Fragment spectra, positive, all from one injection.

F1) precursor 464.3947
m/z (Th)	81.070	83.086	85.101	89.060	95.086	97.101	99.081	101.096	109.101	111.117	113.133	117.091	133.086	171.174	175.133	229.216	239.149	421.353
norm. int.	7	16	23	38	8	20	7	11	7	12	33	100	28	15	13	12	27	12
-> Ion formula probably C25H54NO6+. (p = 0.82). Retention 11.1 min.

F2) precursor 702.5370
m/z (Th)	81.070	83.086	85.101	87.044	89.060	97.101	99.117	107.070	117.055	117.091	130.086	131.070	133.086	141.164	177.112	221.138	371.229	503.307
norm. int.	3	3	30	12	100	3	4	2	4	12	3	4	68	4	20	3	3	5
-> [M+NH4]+ of C35H72O12; a weak lead is CCCCCCCCCCCCCOCCOCCOCCOCCOCCOCCOCCOCCOCCOCCOCCO or something close to it. (p = 0.51). Retention 11.0 min.
Ranked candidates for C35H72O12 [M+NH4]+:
  CCCCCCCCCCCCCOCCOCCOCCOCCOCCOCCOCCOCCOCCOCCOCCO: 0.45
  CC(C)CCCCCCCCCCOCCOCCOCCOCCOCCOCCOCCOCCOCCOCCOCCO: 0.04
  other: 0.51

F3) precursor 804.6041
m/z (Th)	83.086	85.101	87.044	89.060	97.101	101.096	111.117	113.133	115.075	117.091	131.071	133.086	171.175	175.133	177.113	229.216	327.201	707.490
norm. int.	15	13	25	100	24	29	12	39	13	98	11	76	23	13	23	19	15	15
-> Peaks explained: 117.091 C6H13O2+, 113.133 C8H17+, 101.096 C6H13O+, 97.101 C7H13+, 89.060 C4H9O2+, 87.044 C4H7O2+. Ion C40H86NO14+, likely [M+NH4]+ of C40H82O14; structure open. Class: Organooxygen compounds. (p = 0.83). Retention 11.1 min.
Ranked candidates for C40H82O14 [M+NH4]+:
  CCCCCCCCOCC(C)OCC(C)OCC(C)OCC(C)OCC(C)OCC(C)OCCOCCOCCOCCOCCOCCOCCO (in silico): 0.21
  other: 0.79

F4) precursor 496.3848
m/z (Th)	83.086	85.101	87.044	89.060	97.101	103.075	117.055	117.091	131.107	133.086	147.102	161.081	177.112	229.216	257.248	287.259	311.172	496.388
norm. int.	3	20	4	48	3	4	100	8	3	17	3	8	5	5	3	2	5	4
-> Assigned ions: 177.112 C8H17O4+, 161.081 C7H13O4+, 117.091 C6H13O2+, 117.055 C5H9O3+, 89.060 C4H9O2+, 85.101 C6H13+. [M+NH4]+ of C25H50O8; probably CCCCCCCCCCCCOCCOCCOCCOCCOCCOCC(=O)OC or a near isomer. Class: Carboxylic acids and derivatives. (p = 0.74). Retention 11.1 min.
Ranked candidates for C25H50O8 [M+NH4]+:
  CCCCCCCCCCCCOCCOCCOCCOCCOCCOCC(=O)OC: 0.74
  other: 0.26

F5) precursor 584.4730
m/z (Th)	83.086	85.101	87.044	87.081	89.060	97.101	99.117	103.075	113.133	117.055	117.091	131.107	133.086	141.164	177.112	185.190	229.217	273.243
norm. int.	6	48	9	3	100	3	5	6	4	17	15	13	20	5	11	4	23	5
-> Assigned ions: 229.217 C14H29O2+, 117.055 C5H9O3+, 89.060 C4H9O2+, 85.101 C6H13+. [M+NH4]+ of C30H62O9; a weak lead is CCCCCCCCCCCCCCOCCOCCOCCOCCOCCOCCOCCOCCO or something close to it. Class: Organooxygen compounds. (p = 0.51). Retention 11.0 min.

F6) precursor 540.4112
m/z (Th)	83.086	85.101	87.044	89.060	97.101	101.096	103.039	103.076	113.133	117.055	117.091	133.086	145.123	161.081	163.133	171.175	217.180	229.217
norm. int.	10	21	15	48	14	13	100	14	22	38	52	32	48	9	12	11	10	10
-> Main product ions: 117.091 C6H13O2+, 103.039 C4H7O3+. [M+NH4]+ of C27H54O9; a weak lead is CCCCCCCCCCCCCOCCOCCOCCOCCOCCOCCOCC(=O)O or something close to it. Class: Carboxylic acids and derivatives. (p = 0.50). Retention 10.9 min.
Ranked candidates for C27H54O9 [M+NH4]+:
  CCCCCCCCCCCCCOCCOCCOCCOCCOCCOCCOCC(=O)O: 0.26
  other: 0.74

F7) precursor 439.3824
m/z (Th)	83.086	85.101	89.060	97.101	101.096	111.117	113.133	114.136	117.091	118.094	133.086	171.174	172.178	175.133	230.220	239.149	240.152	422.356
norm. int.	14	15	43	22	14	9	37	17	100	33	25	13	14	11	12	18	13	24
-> Precursor loses NH3 to 422.356. [M+NH4]+ of C23H48O6; a weak lead is 2-[2-[2-[2-(2-tridecoxyethoxy)ethoxy]ethoxy]ethoxy]ethanol, CCCCCCCCCCCCCOCCOCCOCCOCCOCCO or something close to it. Class: Organooxygen compounds. What was isolated is the M+1 isotope of that ion. (p = 0.52). Retention 11.1 min.

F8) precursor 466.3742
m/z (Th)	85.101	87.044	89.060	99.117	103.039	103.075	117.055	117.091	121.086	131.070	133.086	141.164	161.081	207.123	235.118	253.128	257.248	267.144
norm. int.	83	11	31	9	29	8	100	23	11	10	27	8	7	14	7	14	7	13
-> [M+NH4]+ of C24H48O7; a weak lead is CCCCCCCCCCCCCOCCOCCOCCOCCOCC(=O)OC or something close to it. (p = 0.50). Retention 11.2 min.
Ranked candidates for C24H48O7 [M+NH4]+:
  CCCCCCCCCCCCCOCCOCCOCCOCCOCC(=O)OC: 0.33
  other: 0.67

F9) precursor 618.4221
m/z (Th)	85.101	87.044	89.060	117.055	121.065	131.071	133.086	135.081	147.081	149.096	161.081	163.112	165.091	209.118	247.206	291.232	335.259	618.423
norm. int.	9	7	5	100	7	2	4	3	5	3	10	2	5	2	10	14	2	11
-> [M+NH4]+ of C32H56O10; a weak lead is CCCCCCCCCc1ccc(OCCOCCOCCOCCOCCOCCOCCOCC(=O)OC)cc1 or something close to it. Class: Phenol ethers. (p = 0.53). Retention 10.9 min.
Ranked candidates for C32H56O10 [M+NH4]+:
  CCCCCCCCCc1ccc(OCCOCCOCCOCCOCCOCCOCCOCC(=O)OC)cc1: 0.35
  CCCCCCCCCc1ccc(OCCOCCOCCOCCOCCOCCOCCOCCC(=O)O)cc1: 0.07
  other: 0.58

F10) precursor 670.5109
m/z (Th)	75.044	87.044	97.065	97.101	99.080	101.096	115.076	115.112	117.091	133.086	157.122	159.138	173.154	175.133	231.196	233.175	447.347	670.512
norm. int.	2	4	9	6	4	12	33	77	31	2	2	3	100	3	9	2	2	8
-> Fragment formulas: 173.154 C10H21O2+, 117.091 C6H13O2+, 115.112 C7H15O+, 115.076 C6H11O2+. Ion C34H72NO11+, likely [M+NH4]+ of C34H68O11; structure open. (p = 0.73). Retention 11.0 min.

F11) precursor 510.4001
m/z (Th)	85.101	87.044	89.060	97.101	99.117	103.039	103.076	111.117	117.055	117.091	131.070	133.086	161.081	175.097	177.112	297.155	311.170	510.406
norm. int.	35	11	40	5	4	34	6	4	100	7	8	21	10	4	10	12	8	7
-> [M+NH4]+ of C26H52O8; a weak lead is CCCCCCCCCCCCCOCCOCCOCCOCCOCCOCC(=O)OC or something close to it. Class: Carboxylic acids and derivatives. (p = 0.50). Retention 11.1 min.
Ranked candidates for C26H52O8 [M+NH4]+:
  CCCCCCCCCCCCCOCCOCCOCCOCCOCCOCC(=O)OC: 0.50
  other: 0.50

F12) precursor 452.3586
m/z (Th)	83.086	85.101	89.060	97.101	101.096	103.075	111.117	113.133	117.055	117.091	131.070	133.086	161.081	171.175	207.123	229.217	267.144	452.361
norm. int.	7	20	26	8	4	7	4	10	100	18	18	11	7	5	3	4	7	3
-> Ion C23H50NO7+, likely [M+NH4]+ of C23H46O7; structure open. Class: Carboxylic acids and derivatives. (p = 0.83). Retention 11.1 min.
Ranked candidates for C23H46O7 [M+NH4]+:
  CCCCCCCCCCCCOCCOCCOCCOCCOCC(=O)OC: 0.09
  CCCCCCCCCCOCCOCCOCCOCCOCCC(=O)OCC: 0.06
  CCCCCCCCCCCCOCCOCCOCCOCCOCCC(=O)O: 0.04
  other: 0.81

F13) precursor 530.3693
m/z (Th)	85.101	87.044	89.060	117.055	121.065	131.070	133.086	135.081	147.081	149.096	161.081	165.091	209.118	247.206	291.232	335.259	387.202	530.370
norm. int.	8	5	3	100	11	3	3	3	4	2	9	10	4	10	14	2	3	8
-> [M+NH4]+ of C28H48O8; a weak lead is CCCCCCCCCc1ccc(OCCOCCOCCOCCOCCOCC(=O)OC)cc1 or something close to it. (p = 0.52). Retention 10.9 min.
Ranked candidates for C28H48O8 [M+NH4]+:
  CCCCCCCCCc1ccc(OCCOCCOCCOCCOCCOCC(=O)OC)cc1: 0.27
  CCCCCCC(C)(C)c1ccc(OCCOCCOCCOCCOCCOCC(=O)OC)cc1 (in silico): 0.09
  other: 0.64

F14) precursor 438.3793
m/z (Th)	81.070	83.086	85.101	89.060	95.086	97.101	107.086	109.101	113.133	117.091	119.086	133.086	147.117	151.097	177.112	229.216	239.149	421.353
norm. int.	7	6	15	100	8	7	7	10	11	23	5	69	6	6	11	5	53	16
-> Precursor loses NH3 to 421.353. Ion C23H52NO6+, likely [M+NH4]+ of C23H48O6; structure open. Class: Organooxygen compounds. (p = 0.82). Retention 11.2 min.
Ranked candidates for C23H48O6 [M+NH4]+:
  2-[2-[2-[2-(2-tridecoxyethoxy)ethoxy]ethoxy]ethoxy]ethanol, CCCCCCCCCCCCCOCCOCCOCCOCCOCCO: 0.38
  other: 0.62

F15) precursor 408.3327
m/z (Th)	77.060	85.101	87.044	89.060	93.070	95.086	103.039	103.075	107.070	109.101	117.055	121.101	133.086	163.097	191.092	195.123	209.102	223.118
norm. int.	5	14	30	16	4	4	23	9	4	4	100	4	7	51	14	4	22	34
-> [M+NH4]+ of C21H42O6; a weak lead is methyl 2-[2-[2-(2-dodecoxyethoxy)ethoxy]ethoxy]acetate, CCCCCCCCCCCCOCCOCCOCCOCC(=O)OC or something close to it. (p = 0.51). Retention 11.0 min.
Ranked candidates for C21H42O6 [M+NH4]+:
  methyl 2-[2-[2-(2-dodecoxyethoxy)ethoxy]ethoxy]acetate, CCCCCCCCCCCCOCCOCCOCCOCC(=O)OC: 0.35
  other: 0.65

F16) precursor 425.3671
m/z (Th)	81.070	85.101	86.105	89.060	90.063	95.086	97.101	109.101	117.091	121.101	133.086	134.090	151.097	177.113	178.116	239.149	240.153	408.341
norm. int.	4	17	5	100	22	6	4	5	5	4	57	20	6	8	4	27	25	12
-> Precursor loses NH3 to 408.341. [M+NH4]+ of C22H46O6; a weak lead is Laureth-5, CCCCCCCCCCCCOCCOCCOCCOCCOCCO or something close to it. Class: Organooxygen compounds. What was isolated is the M+1 isotope of that ion. (p = 0.66). Retention 10.9 min.

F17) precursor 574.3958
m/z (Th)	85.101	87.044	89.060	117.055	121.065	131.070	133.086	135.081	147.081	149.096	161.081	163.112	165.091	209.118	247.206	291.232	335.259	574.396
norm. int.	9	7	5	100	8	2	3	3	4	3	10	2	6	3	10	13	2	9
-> [M+NH4]+ of C30H52O9; a weak lead is CCCCCCCCCc1ccc(OCCOCCOCCOCCOCCOCCOCC(=O)OC)cc1 or something close to it. Class: Phenol ethers. (p = 0.53). Retention 10.9 min.
Ranked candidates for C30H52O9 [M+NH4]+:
  CCCCCCCCCc1ccc(OCCOCCOCCOCCOCCOCCOCC(=O)OC)cc1: 0.41
  CCCCCCCCCc1ccc(OCCOCCOCCOCCOCCOCCOCCC(=O)O)cc1: 0.19
  other: 0.40

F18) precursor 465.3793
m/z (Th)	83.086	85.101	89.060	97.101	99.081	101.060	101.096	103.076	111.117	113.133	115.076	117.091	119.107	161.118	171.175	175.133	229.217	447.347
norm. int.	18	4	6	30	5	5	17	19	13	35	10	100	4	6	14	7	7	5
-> Fragment formulas: 117.091 C6H13O2+, 113.133 C8H17+. Ion formula probably C25H53O7+. (p = 0.63). Retention 11.0 min.

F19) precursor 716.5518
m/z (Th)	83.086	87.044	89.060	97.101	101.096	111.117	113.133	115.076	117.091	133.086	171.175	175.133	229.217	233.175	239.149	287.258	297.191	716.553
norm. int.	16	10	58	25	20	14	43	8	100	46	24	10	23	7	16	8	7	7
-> Ion C36H78NO12+, likely [M+NH4]+ of C36H74O12; structure open. Class: Organooxygen compounds. (p = 0.87). Retention 11.1 min.
Ranked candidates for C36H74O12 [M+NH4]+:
  CCCCCCCCOCC(C)OCC(C)OCC(C)OCC(C)OCC(C)OCC(C)OCCOCCOCCOCCOCCO (in silico): 0.19
  other: 0.81

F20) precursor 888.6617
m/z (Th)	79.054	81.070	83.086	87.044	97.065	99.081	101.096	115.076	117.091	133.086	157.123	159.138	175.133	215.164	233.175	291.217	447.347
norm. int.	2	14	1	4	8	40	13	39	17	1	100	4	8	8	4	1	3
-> Low-mass fragments fit 157.123 C9H17O2+, 117.091 C6H13O2+, 115.076 C6H11O2+, 101.096 C6H13O+, 99.081 C6H11O+, 97.065 C6H9O+, 81.070 C6H9+. Retention 11.2 min.

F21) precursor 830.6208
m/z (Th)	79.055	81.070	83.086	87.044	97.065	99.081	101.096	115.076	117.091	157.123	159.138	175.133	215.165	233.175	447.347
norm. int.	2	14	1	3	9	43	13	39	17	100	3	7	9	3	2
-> Peaks explained: 157.123 C9H17O2+, 117.091 C6H13O2+, 115.076 C6H11O2+, 101.096 C6H13O+, 99.081 C6H11O+, 81.070 C6H9+. Ion formula probably C42H88NO14+. (p = 0.63). Retention 11.0 min.
Ranked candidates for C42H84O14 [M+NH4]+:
  C=CCOCC(C)OCC(C)OCC(C)OCC(C)OCC(C)OCC(C)OCC(C)OCC(C)OCC(C)OCC(C)OCC(C)OCC(C)OCC(C)O (in silico): 0.15
  other: 0.85

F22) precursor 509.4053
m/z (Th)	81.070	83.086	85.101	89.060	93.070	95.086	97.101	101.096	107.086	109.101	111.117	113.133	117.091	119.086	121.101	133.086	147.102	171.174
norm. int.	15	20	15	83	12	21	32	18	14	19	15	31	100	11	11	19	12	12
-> Ion C27H57O8+, likely [M+H]+ of C27H56O8; structure open. Class: Organooxygen compounds. A better scan would help confirm this. (p = 0.91). Retention 11.0 min.
Ranked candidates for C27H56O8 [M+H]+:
  CCCCCCCCCCCCCOCCOCCOCCOCCOCCOCCOCCO: 0.12
  CC(C)CCCCCCCCCCOCCOCCOCCOCCOCCOCCOCCO: 0.08
  other: 0.80

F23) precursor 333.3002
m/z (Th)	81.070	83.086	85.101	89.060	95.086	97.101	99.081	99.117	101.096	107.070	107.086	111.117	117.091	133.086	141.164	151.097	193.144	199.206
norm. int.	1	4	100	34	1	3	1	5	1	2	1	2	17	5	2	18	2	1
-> [M+H]+ of C19H40O4; a weak lead is 2-[2-(2-tridecoxyethoxy)ethoxy]ethanol, CCCCCCCCCCCCCOCCOCCOCCO or something close to it. Class: Organooxygen compounds. (p = 0.51). Retention 11.1 min.
Ranked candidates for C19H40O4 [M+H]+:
  1-[1-(1-decoxypropan-2-yloxy)propan-2-yloxy]propan-2-ol, CCCCCCCCCCOCC(C)OCC(C)OCC(C)O: 0.26
  2-[2-(2-tridecoxyethoxy)ethoxy]ethanol, CCCCCCCCCCCCCOCCOCCOCCO: 0.11
  CC(CO)OCC(C)OCC(C)OC(C)(C)C(C)CC(C)(C)C: 0.03
  other: 0.60

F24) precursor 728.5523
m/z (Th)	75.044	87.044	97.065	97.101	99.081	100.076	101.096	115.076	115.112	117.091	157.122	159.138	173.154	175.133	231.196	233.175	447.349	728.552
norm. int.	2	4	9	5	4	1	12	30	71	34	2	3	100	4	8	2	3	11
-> Ion formula probably C37H78NO12+. Another ion of the same compound would help confirm this. (p = 0.70). Retention 11.1 min.

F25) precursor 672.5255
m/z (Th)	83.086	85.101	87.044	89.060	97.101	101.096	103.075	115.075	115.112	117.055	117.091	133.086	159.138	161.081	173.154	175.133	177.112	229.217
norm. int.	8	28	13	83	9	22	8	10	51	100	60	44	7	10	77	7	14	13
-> [M+NH4]+ of C34H70O11; a weak lead is CCCCCCCCCCCCCCOCCOCCOCCOCCOCCOCCOCCOCCOCCOCCO or something close to it. A better scan would help confirm this. (p = 0.50). Retention 11.0 min.
Ranked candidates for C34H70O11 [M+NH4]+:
  CCCCCCCCCCCCCCOCCOCCOCCOCCOCCOCCOCCOCCOCCOCCO: 0.31
  CCCCCCCCOCCOCCOCCOCCOCCOCCOCCOCCOCCOCCOCCCCCC: 0.07
  other: 0.62

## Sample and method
Source given for the study: environmental samples
Acquired on: Q Exactive
Material: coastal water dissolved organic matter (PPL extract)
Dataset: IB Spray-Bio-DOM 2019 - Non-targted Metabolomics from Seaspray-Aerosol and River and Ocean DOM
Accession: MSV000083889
